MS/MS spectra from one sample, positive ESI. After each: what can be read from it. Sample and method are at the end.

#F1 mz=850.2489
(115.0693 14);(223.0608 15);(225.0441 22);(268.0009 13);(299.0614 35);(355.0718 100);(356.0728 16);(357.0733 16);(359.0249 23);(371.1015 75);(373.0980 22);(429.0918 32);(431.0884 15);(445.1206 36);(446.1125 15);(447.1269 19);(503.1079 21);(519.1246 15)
Reads as siloxane background ion. This scan alone may not settle the call. RT = 6.8 min

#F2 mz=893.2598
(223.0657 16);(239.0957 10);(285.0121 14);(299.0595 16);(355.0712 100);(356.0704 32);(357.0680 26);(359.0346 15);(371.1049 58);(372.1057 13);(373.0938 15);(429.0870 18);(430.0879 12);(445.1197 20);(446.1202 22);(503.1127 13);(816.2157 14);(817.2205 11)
Reads as siloxane background ion. This scan alone may not settle the call. RT = 6.8 min

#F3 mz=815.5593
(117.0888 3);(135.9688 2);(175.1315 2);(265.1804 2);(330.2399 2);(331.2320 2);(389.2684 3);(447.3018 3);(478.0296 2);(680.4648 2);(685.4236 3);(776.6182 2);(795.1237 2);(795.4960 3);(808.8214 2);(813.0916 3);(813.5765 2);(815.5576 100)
Best ion formula, uncertain: C46H81NaO8P+. Another ion of the same compound would help confirm this. RT = 6.3 min

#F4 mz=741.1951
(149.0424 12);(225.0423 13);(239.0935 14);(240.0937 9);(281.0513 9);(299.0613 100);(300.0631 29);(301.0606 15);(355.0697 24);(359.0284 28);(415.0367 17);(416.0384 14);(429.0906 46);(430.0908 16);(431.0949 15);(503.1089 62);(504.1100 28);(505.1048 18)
Reads as siloxane background ion. RT = 6.4 min

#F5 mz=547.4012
(113.1279 15);(124.0861 7);(193.0135 42) C9H5O5+;(305.0861 6);(305.1385 100) C17H21O5+;(306.1368 13);(307.1440 7);(323.1499 48) C17H23O6+;(324.1499 17);(325.1947 7);(338.1435 6);(390.1802 6);(494.0128 6);(508.0137 5);(523.0784 5);(524.9167 5);(537.4325 7);(547.4033 8) C33H55O6+ precursor
Likely formula C33H54O6 ([M+H]+, ion C33H55O6+). This scan alone may not settle the call. RT = 7.2 min.
Possible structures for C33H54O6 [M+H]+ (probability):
- Tris(2-ethylhexyl)trimellitate, CCCCC(CC)COC(=O)c1ccc(C(=O)OCC(CC)CCCC)c(C(=O)OCC(CC)CCCC)c1 (30%)
- trioctyl benzene-1,2,4-tricarboxylate, CCCCCCCCOC(=O)c1ccc(C(=O)OCCCCCCCC)c(C(=O)OCCCCCCCC)c1 (11%)
- tris(2-methylheptyl) benzene-1,2,4-tricarboxylate, CCCCCC(C)COC(=O)c1ccc(C(=O)OCC(C)CCCCC)c(C(=O)OCC(C)CCCCC)c1 (8%)
- CCCCCC(C)COC(=O)c1ccc(C(=O)OCCC(C)CCCC)c(C(=O)OCCCCC(C)CC)c1 (3%)
- something else (48%)

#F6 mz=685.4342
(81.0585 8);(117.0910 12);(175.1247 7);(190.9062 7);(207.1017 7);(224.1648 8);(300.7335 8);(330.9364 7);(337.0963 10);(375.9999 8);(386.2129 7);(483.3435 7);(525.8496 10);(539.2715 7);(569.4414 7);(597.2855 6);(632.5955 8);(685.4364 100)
Composition C42H63NaO4P+; not identified further. Another ion of the same compound would help confirm this. RT = 6.3 min

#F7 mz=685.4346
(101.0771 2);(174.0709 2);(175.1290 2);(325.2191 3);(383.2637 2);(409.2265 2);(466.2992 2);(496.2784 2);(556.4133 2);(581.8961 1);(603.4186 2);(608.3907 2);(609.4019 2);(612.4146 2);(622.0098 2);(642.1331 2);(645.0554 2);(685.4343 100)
Composition C42H63NaO4P+; not identified further. Another ion of the same compound would help confirm this. RT = 6.3 min

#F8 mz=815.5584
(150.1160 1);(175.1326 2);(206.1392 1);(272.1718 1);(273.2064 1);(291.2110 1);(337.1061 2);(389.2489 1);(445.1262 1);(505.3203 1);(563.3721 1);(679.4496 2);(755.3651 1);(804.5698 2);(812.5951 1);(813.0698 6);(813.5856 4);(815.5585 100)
Best ion formula, uncertain: C46H81NaO8P+. Another ion of the same compound would help confirm this. RT = 6.4 min

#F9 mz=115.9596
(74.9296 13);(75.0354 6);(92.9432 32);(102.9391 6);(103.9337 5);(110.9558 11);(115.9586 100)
Reads as inorganic or metal-containing ion. RT = 7.0 min

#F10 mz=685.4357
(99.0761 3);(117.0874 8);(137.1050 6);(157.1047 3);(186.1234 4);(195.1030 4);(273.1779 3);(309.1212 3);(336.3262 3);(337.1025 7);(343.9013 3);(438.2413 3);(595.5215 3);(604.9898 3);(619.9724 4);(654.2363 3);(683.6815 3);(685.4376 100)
Composition C42H63NaO4P+; not identified further. Another ion of the same compound would help confirm this. RT = 6.3 min

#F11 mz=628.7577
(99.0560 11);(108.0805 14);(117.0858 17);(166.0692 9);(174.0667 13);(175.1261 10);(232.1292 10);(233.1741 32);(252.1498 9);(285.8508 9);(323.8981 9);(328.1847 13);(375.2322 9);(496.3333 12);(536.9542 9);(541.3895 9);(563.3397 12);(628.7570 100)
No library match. Formula: undetermined. Low-mass fragments fit 108.0805 C7H10N+, 99.0560 C4H7N2O+. RT = 7.1 min

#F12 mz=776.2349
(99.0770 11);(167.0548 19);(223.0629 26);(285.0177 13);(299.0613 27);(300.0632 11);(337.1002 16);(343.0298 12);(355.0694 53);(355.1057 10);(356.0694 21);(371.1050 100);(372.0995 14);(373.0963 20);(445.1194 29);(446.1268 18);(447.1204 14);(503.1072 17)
Reads as siloxane background ion. This scan alone may not settle the call. RT = 6.4 min

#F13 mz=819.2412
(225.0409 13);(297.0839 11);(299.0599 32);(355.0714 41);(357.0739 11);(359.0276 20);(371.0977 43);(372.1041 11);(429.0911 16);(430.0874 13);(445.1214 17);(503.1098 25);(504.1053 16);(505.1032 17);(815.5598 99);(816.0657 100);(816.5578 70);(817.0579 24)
Reads as siloxane background ion. This scan alone may not settle the call. RT = 6.4 min

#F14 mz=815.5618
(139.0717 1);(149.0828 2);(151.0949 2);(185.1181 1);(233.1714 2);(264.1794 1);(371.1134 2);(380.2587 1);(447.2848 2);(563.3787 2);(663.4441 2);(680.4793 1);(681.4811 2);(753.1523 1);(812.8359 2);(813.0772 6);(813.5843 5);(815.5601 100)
Best ion formula, uncertain: C46H81NaO8P+. Another ion of the same compound would help confirm this. RT = 6.4 min

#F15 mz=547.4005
(113.1288 8);(193.0100 13);(305.0909 4);(305.1373 100) C17H21O5+;(306.1449 19);(323.1465 21) C17H23O6+
Likely formula C33H54O6 ([M+H]+, ion C33H55O6+). This scan alone may not settle the call. RT = 7.2 min.
Possible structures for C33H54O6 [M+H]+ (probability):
- Tris(2-ethylhexyl)trimellitate, CCCCC(CC)COC(=O)c1ccc(C(=O)OCC(CC)CCCC)c(C(=O)OCC(CC)CCCC)c1 (26%)
- trioctyl benzene-1,2,4-tricarboxylate, CCCCCCCCOC(=O)c1ccc(C(=O)OCCCCCCCC)c(C(=O)OCCCCCCCC)c1 (13%)
- tris(2-methylheptyl) benzene-1,2,4-tricarboxylate, CCCCCC(C)COC(=O)c1ccc(C(=O)OCC(C)CCCCC)c(C(=O)OCC(C)CCCCC)c1 (13%)
- CCCCCC(C)COC(=O)c1ccc(C(=O)OCCC(C)CCCC)c(C(=O)OCCCCC(C)CC)c1 (4%)
- trioctan-2-yl benzene-1,2,4-tricarboxylate, CCCCCCC(C)OC(=O)c1ccc(C(=O)OC(C)CCCCCC)c(C(=O)OC(C)CCCCCC)c1 (3%)
- something else (41%)

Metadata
Source: Homo sapiens
MS platform: maXis
Material: feces
Clinical group: healthy
Dataset: DrugMetabolism
